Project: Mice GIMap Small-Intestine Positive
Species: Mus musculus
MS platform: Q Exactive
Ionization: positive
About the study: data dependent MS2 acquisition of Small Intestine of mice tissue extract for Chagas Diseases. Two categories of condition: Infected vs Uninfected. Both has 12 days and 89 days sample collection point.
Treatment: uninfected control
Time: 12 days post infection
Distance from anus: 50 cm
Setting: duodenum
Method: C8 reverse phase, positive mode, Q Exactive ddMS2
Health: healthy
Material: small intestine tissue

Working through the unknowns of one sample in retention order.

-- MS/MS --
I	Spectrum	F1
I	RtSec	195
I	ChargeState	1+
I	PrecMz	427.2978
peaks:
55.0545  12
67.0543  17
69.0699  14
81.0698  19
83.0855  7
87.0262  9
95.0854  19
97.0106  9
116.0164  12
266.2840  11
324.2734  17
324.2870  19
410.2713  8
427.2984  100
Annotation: Losses from the precursor: NH3 to 410.2713. Fragments with one fitting formula: 95.0854 C7H11+, 83.0855 C6H11+, 81.0698 C6H9+, 69.0699 C5H9+, 67.0543 C5H7+, 55.0545 C4H7+. No formula scored well. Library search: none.

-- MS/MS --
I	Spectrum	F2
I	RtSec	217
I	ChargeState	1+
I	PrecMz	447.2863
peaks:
57.0338  6 = C3H5O+
57.0702  5 = C4H9+
69.0699  4 = C5H9+
81.0698  4 = C6H9+
95.0853  4 = C7H11+
98.9841  94 = H4O4P+
120.0805  5
134.9816  6
155.0102  78 = C3H8O5P+
183.0416  100 = C5H12O5P+
184.0730  6
313.2733  5 = C19H37O3+
Annotation: Best ion formula, uncertain: C23H44O6P+. Another ion of the same compound would help confirm this. Confidence 0.68.

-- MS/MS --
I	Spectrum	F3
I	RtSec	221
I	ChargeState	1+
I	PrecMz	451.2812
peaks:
55.0546  13 = C4H7+
57.0337  8 = C3H5O+
57.0701  7 = C4H9+
69.0699  21 = C5H9+
81.0698  12 = C6H9+
83.0854  7 = C6H11+
95.0854  12 = C7H11+
97.1010  8 = C7H13+
98.9841  11 = H4O4P+
112.9997  86 = CH6O4P+
121.1007  7 = C9H13+
155.0099  8 = C3H8O5P+
169.0259  100 = C4H10O5P+
339.2888  47 = C21H39O3+
Annotation: [M+H]+ of C22H43O7P; a weak lead is CCCCCCCCC=CCCCCCCCC(=O)OCC(O)COP(=O)(O)OC or something close to it. Likely class: Glycerophospholipids. Confidence 0.52.
Ranked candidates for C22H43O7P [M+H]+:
- CCCCCCCCC=CCCCCCCCC(=O)OCC(O)COP(=O)(O)OC 0.42
- CCCCCCCCC=CCCCCCCCC(=O)OC(CO)COP(=O)(O)OC 0.07
- not listed 0.51

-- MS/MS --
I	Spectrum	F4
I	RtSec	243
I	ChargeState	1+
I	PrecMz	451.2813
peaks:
55.0545  13 = C4H7+
57.0338  8 = C3H5O+
67.0543  9 = C5H7+
69.0700  17 = C5H9+
81.0698  12 = C6H9+
83.0855  10 = C6H11+
95.0854  11 = C7H11+
97.1012  6 = C7H13+
98.9841  7 = H4O4P+
109.1011  7 = C8H13+
112.9997  84 = CH6O4P+
155.0103  5 = C3H8O5P+
169.0259  100 = C4H10O5P+
339.2891  43 = C21H39O3+
Annotation: [M+H]+ of C22H43O7P; a weak lead is CCCCCCCCC=CCCCCCCCC(=O)OCC(O)COP(=O)(O)OC or something close to it. Confidence 0.52.
Ranked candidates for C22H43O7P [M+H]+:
- CCCCCCCCC=CCCCCCCCC(=O)OCC(O)COP(=O)(O)OC 0.42
- CCCCCCCCC=CCCCCCCCC(=O)OC(CO)COP(=O)(O)OC 0.07
- not listed 0.51

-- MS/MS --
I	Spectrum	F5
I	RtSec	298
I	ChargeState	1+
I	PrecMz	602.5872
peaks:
55.0546  4 = C4H7+
56.0497  5 = C3H6N+
67.0543  7 = C5H7+
79.0542  5 = C6H7+
81.0698  7 = C6H9+
82.0650  21 = C5H8N+
93.0698  4 = C7H9+
95.0854  5 = C7H11+
96.0807  4 = C6H10N+
250.2529  7 = C17H32N+
262.2527  100 = C18H32N+
264.2682  13 = C18H34N+
280.2630  10 = C18H34NO+
602.5869  7 = C40H76NO2+ (precursor)
Annotation: Tentatively the lipid Cer 40:2;O2 (C40H77NO3, [M+H-H2O]+). Confidence 0.67.

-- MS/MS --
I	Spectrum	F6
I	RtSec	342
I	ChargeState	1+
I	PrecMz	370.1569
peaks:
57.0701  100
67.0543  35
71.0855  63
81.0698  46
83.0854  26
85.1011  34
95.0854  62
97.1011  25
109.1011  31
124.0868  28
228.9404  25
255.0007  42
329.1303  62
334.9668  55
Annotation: Fragments with one fitting formula: 124.0868 C6H10N3+, 109.1011 C8H13+, 97.1011 C7H13+, 95.0854 C7H11+, 85.1011 C6H13+, 83.0854 C6H11+, 81.0698 C6H9+, 71.0855 C5H11+, 67.0543 C5H7+, 57.0701 C4H9+. No formula scored well. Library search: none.

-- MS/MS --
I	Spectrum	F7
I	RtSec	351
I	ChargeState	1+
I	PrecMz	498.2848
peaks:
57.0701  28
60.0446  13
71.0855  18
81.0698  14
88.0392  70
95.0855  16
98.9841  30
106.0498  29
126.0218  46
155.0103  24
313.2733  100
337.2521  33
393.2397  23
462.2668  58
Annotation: Fragments with one fitting formula: 106.0498 C3H8NO3+, 95.0855 C7H11+, 88.0392 C3H6NO2+, 81.0698 C6H9+, 71.0855 C5H11+, 60.0446 C2H6NO+, 57.0701 C4H9+. No formula scored well. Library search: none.

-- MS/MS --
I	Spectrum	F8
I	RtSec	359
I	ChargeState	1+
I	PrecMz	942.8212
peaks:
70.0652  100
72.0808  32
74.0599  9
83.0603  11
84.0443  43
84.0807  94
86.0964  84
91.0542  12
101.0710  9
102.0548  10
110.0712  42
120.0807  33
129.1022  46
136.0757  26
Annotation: Fragments with one fitting formula: 136.0757 C8H10NO+, 129.1022 C6H13N2O+, 120.0807 C8H10N+, 110.0712 C5H8N3+, 102.0548 C4H8NO2+, 101.0710 C4H9N2O+, 91.0542 C7H7+, 86.0964 C5H12N+, 84.0807 C5H10N+, 84.0443 C4H6NO+, 83.0603 C4H7N2+, 74.0599 C3H8NO+, 72.0808 C4H10N+, 70.0652 C4H8N+. No formula scored well. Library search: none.
